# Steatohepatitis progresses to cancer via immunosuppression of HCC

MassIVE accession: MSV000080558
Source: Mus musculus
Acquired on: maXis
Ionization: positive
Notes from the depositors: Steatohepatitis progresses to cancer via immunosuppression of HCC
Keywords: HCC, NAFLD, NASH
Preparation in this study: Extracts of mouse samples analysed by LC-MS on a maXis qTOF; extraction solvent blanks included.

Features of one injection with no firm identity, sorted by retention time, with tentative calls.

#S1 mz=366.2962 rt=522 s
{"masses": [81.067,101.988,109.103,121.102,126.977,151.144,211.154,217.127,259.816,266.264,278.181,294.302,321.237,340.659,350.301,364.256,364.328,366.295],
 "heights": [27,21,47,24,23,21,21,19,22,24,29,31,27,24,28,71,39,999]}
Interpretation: The ion is C20H41NNaO3+. This ion alone may not settle the call.

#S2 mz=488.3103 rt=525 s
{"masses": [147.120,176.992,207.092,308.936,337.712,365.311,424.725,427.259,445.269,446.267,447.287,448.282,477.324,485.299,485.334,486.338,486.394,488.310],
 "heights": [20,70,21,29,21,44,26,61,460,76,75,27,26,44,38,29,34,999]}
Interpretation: Likely the lipid LPE O-18:1 (C23H48NO6P, [M+Na]+). Estimated probability 0.75.
Fragment ions: m/z 176.992 C3H7NaO5P+; m/z 427.259 C21H41NaO5P+ (C2H7NO lost); m/z 445.269 C21H43NaO6P+ (C2H5N lost); m/z 447.287 C23H44O6P+ (H4NNa lost); m/z 488.310 precursor

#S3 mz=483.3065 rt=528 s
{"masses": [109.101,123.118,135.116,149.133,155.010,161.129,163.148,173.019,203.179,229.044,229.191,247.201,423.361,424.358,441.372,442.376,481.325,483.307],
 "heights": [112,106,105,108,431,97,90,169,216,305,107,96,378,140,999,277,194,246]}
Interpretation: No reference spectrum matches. No formula scored well. Fragments with one fitting formula: 163.148 C12H19+, 135.116 C10H15+, 109.101 C8H13+.

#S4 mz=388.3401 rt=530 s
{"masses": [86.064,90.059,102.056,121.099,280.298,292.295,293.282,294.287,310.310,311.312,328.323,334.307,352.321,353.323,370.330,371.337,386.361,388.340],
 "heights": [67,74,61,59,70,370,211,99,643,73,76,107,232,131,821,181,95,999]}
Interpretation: Likely the lipid Cer 22:0;O3 (C22H45NO4, [M+H]+). Estimated probability 0.80.
Fragment ions: m/z 121.099 C9H13+; m/z 280.298 C19H38N+; m/z 293.282 C20H37O+ (C2H9NO3 lost); m/z 310.310 C20H40NO+ (C2H6O3 lost); m/z 334.307 C22H40NO+ (3 H2O lost); m/z 352.321 C22H42NO2+ (2 H2O lost); m/z 370.330 C22H44NO3+ (H2O lost); m/z 388.340 precursor

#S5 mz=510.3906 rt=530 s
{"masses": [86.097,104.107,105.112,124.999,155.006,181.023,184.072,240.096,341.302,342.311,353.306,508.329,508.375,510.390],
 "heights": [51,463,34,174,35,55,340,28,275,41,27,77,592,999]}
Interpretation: The ion is C26H57NO6P+. Estimated probability 1.00.
Fragment ions: m/z 86.097 C5H12N+; m/z 104.107 C5H14NO+; m/z 124.999 C2H6O4P+; m/z 184.072 C5H15NO4P+; m/z 341.302 C21H41O3+; m/z 510.390 precursor

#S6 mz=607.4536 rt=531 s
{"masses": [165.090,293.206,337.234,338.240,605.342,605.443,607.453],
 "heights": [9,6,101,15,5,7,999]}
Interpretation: Ion formula probably C34H64NaO7+.
Fragment ions: m/z 165.090 C10H13O2+; m/z 293.206 C16H30NaO3+; m/z 607.453 precursor

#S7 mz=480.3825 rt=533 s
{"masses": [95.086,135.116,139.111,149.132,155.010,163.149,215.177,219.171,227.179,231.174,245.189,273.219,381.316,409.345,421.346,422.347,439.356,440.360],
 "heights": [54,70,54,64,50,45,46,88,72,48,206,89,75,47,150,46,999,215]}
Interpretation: Ion formula probably C32H50NO2+. This ion alone may not settle the call. Estimated probability 0.83.
Fragment ions: m/z 95.086 C7H11+; m/z 135.116 C10H15+; m/z 139.111 C9H15O+; m/z 149.132 C11H17+; m/z 215.177 C16H23+; m/z 219.171 C15H23O+; m/z 227.179 C17H23+; m/z 231.174 C16H23O+; m/z 245.189 C17H25O+; m/z 273.219 C19H29O+; m/z 381.316 C27H41O+ (C5H9NO lost); m/z 409.345 C29H45O+ (C3H5NO lost); m/z 421.346 C30H45O+ (C2H5NO lost); m/z 439.356 C30H47O2+ (C2H3N lost)

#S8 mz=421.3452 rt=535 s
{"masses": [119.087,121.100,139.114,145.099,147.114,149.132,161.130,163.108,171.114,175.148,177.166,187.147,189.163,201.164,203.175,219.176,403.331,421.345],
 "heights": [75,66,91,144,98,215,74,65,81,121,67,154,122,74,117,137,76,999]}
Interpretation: The ion is C30H45O+.
